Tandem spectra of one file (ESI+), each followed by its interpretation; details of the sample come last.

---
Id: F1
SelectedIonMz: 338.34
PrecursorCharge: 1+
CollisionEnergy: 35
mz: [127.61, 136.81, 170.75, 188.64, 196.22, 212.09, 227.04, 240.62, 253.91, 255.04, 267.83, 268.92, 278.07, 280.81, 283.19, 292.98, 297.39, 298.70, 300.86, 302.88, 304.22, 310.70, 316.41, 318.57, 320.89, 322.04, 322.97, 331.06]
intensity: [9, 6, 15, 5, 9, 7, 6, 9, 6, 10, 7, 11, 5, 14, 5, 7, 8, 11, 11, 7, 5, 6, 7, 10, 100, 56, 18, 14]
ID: Ion formula probably C22H44NO+. The call may need more than this one scan. It comes off at 74.4 min.

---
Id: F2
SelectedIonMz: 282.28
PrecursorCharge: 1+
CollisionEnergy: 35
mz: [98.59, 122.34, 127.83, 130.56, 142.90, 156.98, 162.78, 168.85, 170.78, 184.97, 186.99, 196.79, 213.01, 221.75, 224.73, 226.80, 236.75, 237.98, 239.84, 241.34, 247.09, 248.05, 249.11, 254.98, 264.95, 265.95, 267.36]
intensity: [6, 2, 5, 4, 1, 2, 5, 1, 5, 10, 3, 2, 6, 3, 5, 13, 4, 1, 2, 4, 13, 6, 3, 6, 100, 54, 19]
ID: Ion formula probably C18H36NO+. The call may need more than this one scan. It comes off at 61.3 min.

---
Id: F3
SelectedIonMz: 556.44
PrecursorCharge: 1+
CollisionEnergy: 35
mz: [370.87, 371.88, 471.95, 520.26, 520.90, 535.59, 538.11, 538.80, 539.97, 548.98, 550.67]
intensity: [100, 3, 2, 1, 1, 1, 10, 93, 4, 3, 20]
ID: Ion formula probably C28H62NO9+. The call may need more than this one scan. It comes off at 53.3 min.

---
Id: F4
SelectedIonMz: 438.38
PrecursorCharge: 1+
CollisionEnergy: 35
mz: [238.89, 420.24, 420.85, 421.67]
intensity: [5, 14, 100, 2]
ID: Ion formula probably C23H52NO6+. The call may need more than this one scan. It comes off at 58.4 min.

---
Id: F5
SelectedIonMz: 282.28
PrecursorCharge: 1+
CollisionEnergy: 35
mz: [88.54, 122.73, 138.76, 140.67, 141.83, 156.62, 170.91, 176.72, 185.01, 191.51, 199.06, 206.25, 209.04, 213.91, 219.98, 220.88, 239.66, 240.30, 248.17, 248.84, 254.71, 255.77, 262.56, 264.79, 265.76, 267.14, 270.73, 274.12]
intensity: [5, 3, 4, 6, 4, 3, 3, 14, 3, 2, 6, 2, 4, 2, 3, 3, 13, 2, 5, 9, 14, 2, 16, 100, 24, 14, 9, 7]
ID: Ion formula probably C18H36NO+. The call may need more than this one scan. It comes off at 61.7 min.

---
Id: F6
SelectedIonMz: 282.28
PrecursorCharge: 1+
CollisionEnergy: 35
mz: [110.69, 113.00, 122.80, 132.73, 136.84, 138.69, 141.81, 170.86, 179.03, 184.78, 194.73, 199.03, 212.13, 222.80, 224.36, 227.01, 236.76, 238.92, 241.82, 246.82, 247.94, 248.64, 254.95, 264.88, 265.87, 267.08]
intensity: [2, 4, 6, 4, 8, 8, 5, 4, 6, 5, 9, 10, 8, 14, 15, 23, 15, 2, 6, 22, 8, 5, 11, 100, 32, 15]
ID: Ion formula probably C18H36NO+. The call may need more than this one scan. It comes off at 61.3 min.

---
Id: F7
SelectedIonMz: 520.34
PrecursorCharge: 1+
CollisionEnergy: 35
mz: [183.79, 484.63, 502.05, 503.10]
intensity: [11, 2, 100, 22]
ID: Ion formula probably C26H51NO7P+. The call may need more than this one scan. It comes off at 44.9 min.

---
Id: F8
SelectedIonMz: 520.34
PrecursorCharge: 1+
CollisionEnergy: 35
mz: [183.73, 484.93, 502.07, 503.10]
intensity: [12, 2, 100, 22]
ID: Ion formula probably C26H51NO7P+. The call may need more than this one scan. It comes off at 45.0 min.

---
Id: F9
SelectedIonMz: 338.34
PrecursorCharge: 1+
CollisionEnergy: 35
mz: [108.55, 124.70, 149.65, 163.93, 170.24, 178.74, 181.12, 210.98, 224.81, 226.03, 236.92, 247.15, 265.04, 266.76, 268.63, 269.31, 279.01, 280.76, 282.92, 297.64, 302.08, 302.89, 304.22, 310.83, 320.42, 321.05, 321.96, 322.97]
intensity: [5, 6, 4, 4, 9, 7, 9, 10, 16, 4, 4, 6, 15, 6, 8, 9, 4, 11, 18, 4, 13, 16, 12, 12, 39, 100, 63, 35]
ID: Ion formula probably C22H44NO+. The call may need more than this one scan. It comes off at 74.4 min.

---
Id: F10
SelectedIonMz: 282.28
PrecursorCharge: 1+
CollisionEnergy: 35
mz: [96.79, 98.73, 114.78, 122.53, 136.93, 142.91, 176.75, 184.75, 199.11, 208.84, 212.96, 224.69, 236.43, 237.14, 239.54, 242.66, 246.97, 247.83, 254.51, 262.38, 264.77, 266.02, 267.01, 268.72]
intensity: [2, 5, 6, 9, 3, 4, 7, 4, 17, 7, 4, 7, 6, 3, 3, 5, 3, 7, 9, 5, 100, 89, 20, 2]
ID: Ion formula probably C18H36NO+. The call may need more than this one scan. It comes off at 61.5 min.

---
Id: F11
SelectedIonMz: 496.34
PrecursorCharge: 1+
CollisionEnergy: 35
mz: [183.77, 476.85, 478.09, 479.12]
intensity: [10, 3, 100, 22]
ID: Ion formula probably C24H51NO7P+. The call may need more than this one scan. It comes off at 46.7 min.

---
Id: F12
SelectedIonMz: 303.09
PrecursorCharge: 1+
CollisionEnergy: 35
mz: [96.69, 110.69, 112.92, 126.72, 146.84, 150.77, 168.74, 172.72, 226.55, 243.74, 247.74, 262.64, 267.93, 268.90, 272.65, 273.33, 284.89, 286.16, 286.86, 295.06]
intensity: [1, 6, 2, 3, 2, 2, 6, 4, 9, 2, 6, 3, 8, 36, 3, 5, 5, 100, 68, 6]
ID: Ion formula probably C16H15O6+. The call may need more than this one scan. It comes off at 28.9 min.

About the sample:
Study organism: Solanum lycopersicum
Instrument: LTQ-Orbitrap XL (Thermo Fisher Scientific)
Run details: dev stage: stage 3 fruit; ecotype: Micro-Tom; cultivar: Micro-Tom; organism: Solanum lycopersicum; tissue: fruit
Title: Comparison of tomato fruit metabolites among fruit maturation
